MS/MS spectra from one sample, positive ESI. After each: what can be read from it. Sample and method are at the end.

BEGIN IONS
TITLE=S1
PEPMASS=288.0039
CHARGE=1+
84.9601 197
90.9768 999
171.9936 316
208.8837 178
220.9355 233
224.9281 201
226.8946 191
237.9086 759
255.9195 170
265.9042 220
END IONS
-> Likely inorganic or metal-containing ion. Confidence 0.80. Retention time: 595 s.

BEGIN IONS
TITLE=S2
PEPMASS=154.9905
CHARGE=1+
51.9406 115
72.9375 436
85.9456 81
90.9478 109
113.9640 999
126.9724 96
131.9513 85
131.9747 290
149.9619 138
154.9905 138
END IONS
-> Likely inorganic or metal-containing ion. Confidence 0.80. Retention time: 598 s.

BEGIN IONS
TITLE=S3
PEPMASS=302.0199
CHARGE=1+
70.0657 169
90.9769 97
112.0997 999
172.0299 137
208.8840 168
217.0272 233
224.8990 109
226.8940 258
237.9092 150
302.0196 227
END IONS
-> Fragments with one fitting formula: 70.0657 C4H8N+. Often a marker: 70.0657 (proline immonium); isomers are possible. No formula scored well. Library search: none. Retention time: 599 s.

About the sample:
Species: Rattus norvegicus
Mass spectrometer: Q Exactive
This injection: sex: female
Dataset: Nicotine Feeding Response Metabolomics
